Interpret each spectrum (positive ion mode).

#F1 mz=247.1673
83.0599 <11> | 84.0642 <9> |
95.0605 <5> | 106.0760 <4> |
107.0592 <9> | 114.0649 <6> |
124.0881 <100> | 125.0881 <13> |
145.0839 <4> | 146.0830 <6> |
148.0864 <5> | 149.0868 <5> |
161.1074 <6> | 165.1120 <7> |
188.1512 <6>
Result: Composition C12H19N6+; not identified further. A better scan would help confirm this. (p = 0.96). tR 301 s.
Assigned peaks: 83.0599 C4H7N2+; 95.0605 C5H7N2+; 124.0881 C6H10N3+; 148.0864 C8H10N3+ (C4H9N3 lost); 161.1074 C10H13N2+ (C2H6N4 lost)

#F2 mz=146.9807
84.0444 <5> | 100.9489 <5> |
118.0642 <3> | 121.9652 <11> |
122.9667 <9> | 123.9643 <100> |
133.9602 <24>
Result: Reads as inorganic or metal-containing ion. (p = 0.80). tR 314 s.

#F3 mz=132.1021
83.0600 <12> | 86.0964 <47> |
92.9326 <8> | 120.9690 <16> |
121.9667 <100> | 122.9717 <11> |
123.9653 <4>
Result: C6H14NO2+; most likely C6H13NO2 as [M+H]+. No structure assigned. Some main peaks are unassigned, so the spectrum may be mixed. tR 321 s.

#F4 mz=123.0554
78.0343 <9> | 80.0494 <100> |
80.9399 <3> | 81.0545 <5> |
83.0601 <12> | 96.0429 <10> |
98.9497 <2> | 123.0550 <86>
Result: [M+H]+ of C6H6N2O, probably Nicotinamide, NC(=O)c1cccnc1. Likely class: Pyridines and derivatives. (p = 0.88). tR 322 s.
Assigned peaks: 78.0343 C5H4N+ (CH3NO lost); 80.0494 C5H6N+ (HNCO lost); 123.0550 C6H7N2O+ precursor
Structure candidates for C6H6N2O [M+H]+, most likely first: Nicotinamide, NC(=O)c1cccnc1, p=0.88; something else, p=0.12

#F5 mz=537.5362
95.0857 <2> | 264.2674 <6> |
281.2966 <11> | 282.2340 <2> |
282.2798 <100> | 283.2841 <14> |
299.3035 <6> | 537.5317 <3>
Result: [M+H]+ of C34H68N2O2; a weak lead is N-[2-(hexadecanoylamino)ethyl]hexadecanamide, CCCCCCCCCCCCCCCC(=O)NCCNC(=O)CCCCCCCCCCCCCCC or something close to it. (p = 0.67). tR 322 s.
Assigned peaks: 264.2674 C18H34N+; 281.2966 C18H37N2+; 282.2798 C18H36NO+; 537.5317 C34H69N2O2+ precursor
Structure candidates for C34H68N2O2 [M+H]+, most likely first: N-[2-(hexadecanoylamino)ethyl]hexadecanamide, CCCCCCCCCCCCCCCC(=O)NCCNC(=O)CCCCCCCCCCCCCCC, p=0.67; something else, p=0.33

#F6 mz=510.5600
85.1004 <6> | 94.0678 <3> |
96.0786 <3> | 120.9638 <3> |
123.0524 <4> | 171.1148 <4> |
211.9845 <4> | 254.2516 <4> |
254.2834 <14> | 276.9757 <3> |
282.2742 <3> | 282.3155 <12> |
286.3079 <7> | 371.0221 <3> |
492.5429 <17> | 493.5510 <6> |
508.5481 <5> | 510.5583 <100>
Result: Best ion formula, uncertain: C34H72NO+. A better scan would help confirm this. tR 325 s.

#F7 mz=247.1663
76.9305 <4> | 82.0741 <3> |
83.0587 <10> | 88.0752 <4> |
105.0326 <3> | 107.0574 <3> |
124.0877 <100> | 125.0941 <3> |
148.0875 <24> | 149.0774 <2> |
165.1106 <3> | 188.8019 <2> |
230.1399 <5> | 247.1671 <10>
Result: Best ion formula, uncertain: C12H19N6+. (p = 0.74). tR 331 s.
Assigned peaks: 124.0877 C6H10N3+; 148.0875 C8H10N3+ (C4H9N3 lost); 230.1399 C12H16N5+ (NH3 lost); 247.1671 C12H19N6+ precursor

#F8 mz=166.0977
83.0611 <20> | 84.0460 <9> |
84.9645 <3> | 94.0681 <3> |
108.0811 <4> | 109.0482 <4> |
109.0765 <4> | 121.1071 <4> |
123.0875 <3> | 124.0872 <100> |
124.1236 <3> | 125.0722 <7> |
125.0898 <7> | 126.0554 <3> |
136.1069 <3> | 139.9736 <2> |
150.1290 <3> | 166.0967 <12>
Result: C8H12N3O+; most likely C8H11N3O as [M+H]+. No structure assigned. A better scan would help confirm this. (p = 0.84). tR 341 s.
Assigned peaks: 83.0611 C4H7N2+ (C4H5NO lost); 108.0811 C7H10N+ (CH2N2O lost); 109.0765 C6H9N2+ (C2H3NO lost); 124.0872 C6H10N3+ (C2H2O lost); 125.0722 C6H9N2O+ (C2H3N lost); 166.0967 C8H12N3O+ precursor
Structure candidates for C8H11N3O [M+H]+, most likely first: N-(2,5-dimethylpyrimidin-4-yl)acetamide, CC(=O)Nc1nc(C)ncc1C (in silico), p=0.08; CC(=O)Nc1cnc(C)nc1C (in silico), p=0.04; CC(=O)Nc1nc(C)cnc1C (in silico), p=0.03; something else, p=0.85

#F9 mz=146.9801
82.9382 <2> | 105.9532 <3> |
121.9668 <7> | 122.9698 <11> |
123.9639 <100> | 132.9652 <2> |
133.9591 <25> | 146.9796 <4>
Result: Reads as inorganic or metal-containing ion. (p = 0.80). tR 346 s.

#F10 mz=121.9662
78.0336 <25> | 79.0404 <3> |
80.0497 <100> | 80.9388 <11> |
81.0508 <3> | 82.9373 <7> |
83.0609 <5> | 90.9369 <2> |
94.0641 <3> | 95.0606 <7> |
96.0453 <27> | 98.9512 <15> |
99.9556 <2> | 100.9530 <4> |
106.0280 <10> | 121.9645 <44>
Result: Reads as inorganic or metal-containing ion. A better scan would help confirm this. (p = 0.78). tR 355 s.

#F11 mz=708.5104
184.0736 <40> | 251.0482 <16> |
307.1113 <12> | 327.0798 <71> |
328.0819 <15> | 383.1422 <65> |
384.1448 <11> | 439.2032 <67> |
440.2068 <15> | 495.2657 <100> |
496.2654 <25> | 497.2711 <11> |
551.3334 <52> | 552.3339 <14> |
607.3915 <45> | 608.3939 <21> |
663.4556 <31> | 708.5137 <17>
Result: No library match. No formula scored well. Precursor loses C2H7N to 663.4556. tR 355 s.

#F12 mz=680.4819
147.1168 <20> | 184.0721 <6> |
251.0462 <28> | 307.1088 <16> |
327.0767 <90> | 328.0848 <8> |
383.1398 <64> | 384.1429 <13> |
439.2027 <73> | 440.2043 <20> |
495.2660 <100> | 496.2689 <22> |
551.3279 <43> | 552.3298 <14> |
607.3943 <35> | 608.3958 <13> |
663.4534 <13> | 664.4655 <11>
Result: Tentatively Tris(2,4-di-tert-butylphenyl)phosphate, CC(C)(C)c1ccc(OP(=O)(Oc2ccc(C(C)(C)C)cc2C(C)(C)C)Oc2ccc(C(C)(C)C)cc2C(C)(C)C)c(C(C)(C)C)c1 (C42H63O4P, [M+NH4]+). Likely class: Organic phosphoric acids and derivatives. (p = 0.63). tR 359 s.
Assigned peaks: 147.1168 C11H15+; 251.0462 C12H12O4P+; 307.1088 C16H20O4P+; 327.0767 C18H16O4P+; 383.1398 C22H24O4P+; 439.2027 C26H32O4P+; 495.2660 C30H40O4P+; 551.3279 C34H48O4P+; 607.3943 C38H56O4P+ (C4H11N lost); 663.4534 C42H64O4P+ (NH3 lost); 664.4655 C42H65O4P+•
Structure candidates for C42H63O4P [M+NH4]+, most likely first: Tris(2,4-di-tert-butylphenyl)phosphate, CC(C)(C)c1ccc(OP(=O)(Oc2ccc(C(C)(C)C)cc2C(C)(C)C)Oc2ccc(C(C)(C)C)cc2C(C)(C)C)c(C(C)(C)C)c1, p=0.63; something else, p=0.37

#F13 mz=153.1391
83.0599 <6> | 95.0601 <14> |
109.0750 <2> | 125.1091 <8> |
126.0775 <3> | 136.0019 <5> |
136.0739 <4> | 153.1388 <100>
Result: Composition C9H17N2+; not identified further. A better scan would help confirm this. tR 360 s.

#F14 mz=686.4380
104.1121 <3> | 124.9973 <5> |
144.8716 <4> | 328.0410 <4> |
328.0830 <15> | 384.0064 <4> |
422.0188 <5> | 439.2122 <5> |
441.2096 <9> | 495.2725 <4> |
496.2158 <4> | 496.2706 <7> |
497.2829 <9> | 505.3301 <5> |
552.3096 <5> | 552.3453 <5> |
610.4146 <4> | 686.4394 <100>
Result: Best ion formula, uncertain: C42H63NaO4P+. What was isolated is the M+1 isotope of that ion. tR 364 s.

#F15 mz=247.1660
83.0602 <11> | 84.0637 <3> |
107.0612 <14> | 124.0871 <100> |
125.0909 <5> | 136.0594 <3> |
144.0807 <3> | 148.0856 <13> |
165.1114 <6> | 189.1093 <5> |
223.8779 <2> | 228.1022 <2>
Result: Composition C12H19N6+; not identified further. A better scan would help confirm this. (p = 0.91). tR 366 s.
Assigned peaks: 83.0602 C4H7N2+; 107.0612 C6H7N2+; 124.0871 C6H10N3+

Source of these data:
MS platform: maXis
Study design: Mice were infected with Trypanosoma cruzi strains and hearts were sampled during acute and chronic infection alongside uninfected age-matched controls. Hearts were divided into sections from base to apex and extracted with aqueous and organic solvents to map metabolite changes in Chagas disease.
Run type: pooled QC
Title: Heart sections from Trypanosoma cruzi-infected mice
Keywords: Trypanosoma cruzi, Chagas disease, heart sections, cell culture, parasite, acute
